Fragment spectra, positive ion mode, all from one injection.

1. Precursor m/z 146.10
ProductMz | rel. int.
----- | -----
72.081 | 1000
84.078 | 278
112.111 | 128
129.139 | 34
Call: Likely inorganic or metal-containing ion. A better scan would help confirm this. (p = 0.78). RT = 1.0 min

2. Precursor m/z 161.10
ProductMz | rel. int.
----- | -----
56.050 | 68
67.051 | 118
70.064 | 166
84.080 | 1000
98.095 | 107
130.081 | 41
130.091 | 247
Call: Likely inorganic or metal-containing ion. A better scan would help confirm this. (p = 0.78). RT = 1.0 min

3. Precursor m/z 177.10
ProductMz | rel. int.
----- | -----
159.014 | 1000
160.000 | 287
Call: Likely inorganic or metal-containing ion. A better scan would help confirm this. (p = 0.78). RT = 1.0 min

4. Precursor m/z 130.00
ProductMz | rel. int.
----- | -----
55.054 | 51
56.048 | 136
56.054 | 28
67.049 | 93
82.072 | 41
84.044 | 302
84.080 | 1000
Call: Likely inorganic or metal-containing ion. A better scan would help confirm this. (p = 0.78). RT = 1.0 min

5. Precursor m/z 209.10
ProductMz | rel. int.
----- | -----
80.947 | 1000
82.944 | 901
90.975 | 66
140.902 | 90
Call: Likely inorganic or metal-containing ion. (p = 0.80). RT = 1.0 min

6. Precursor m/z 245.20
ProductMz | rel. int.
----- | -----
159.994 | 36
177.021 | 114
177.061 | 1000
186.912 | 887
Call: Likely inorganic or metal-containing ion. A better scan would help confirm this. (p = 0.78). RT = 1.0 min

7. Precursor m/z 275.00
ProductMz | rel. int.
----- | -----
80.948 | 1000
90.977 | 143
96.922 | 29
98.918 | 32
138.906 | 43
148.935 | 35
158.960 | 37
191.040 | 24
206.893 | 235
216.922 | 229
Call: Likely inorganic or metal-containing ion. (p = 0.80). RT = 1.0 min

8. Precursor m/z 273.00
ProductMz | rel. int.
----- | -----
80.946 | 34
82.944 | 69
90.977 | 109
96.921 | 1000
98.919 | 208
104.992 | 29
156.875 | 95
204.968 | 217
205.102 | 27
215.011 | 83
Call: Likely inorganic or metal-containing ion. (p = 0.80). RT = 1.0 min

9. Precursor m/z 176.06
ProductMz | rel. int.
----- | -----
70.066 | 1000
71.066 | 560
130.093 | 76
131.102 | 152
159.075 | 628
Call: Likely inorganic or metal-containing ion. A better scan would help confirm this. (p = 0.78). RT = 1.0 min

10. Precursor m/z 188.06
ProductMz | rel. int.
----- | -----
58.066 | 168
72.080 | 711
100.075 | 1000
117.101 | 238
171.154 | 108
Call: Likely inorganic or metal-containing ion. A better scan would help confirm this. (p = 0.78). RT = 1.0 min

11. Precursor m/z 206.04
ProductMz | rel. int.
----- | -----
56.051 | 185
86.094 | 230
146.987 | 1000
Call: Likely inorganic or metal-containing ion. A better scan would help confirm this. (p = 0.78). RT = 1.0 min

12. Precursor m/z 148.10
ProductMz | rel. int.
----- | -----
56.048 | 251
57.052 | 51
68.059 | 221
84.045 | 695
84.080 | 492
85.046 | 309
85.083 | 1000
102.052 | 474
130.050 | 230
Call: Likely inorganic or metal-containing ion. A better scan would help confirm this. (p = 0.76). RT = 1.1 min

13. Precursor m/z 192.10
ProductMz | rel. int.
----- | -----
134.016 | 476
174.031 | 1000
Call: Likely inorganic or metal-containing ion. A better scan would help confirm this. (p = 0.78). RT = 1.1 min

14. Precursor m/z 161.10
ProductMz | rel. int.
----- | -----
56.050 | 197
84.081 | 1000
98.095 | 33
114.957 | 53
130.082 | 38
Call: Likely inorganic or metal-containing ion. A better scan would help confirm this. (p = 0.78). RT = 1.1 min

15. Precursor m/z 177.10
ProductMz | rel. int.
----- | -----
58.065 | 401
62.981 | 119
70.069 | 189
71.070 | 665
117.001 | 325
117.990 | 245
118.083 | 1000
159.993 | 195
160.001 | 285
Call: Likely inorganic or metal-containing ion. A better scan would help confirm this. (p = 0.78). RT = 1.1 min

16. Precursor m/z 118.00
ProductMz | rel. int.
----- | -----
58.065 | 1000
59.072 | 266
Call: Likely inorganic or metal-containing ion. A better scan would help confirm this. (p = 0.78). RT = 1.1 min

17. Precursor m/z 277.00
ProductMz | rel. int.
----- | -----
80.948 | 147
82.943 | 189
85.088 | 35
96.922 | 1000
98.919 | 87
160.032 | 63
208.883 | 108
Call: Likely inorganic or metal-containing ion. (p = 0.80). RT = 1.1 min

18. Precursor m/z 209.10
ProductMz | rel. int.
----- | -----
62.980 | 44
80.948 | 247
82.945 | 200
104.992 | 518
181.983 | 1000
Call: Likely inorganic or metal-containing ion. A better scan would help confirm this. (p = 0.78). RT = 1.1 min

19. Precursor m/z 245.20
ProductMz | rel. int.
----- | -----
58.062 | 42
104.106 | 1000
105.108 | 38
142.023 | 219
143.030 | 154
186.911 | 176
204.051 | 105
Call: Likely inorganic or metal-containing ion. A better scan would help confirm this. (p = 0.78). RT = 1.1 min

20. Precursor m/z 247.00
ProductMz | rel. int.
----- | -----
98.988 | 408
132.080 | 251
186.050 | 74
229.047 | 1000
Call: Likely inorganic or metal-containing ion. A better scan would help confirm this. (p = 0.78). RT = 1.1 min

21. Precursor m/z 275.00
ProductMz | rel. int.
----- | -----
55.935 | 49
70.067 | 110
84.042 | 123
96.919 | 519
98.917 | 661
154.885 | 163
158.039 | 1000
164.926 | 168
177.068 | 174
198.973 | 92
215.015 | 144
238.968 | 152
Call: Likely inorganic or metal-containing ion. (p = 0.80). RT = 1.1 min

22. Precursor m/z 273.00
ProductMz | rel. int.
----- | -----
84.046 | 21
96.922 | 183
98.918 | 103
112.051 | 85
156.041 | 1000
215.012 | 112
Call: Likely inorganic or metal-containing ion. A better scan would help confirm this. (p = 0.78). RT = 1.1 min

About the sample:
Organism: Mus musculus
Acquired on: ABI Sciex 5600 TripleTOF
Study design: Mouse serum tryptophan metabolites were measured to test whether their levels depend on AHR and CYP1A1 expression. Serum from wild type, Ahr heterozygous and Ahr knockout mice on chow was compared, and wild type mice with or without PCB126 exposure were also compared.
Run details: genotype: wild type; treatment: none (chow diet); material: serum
Data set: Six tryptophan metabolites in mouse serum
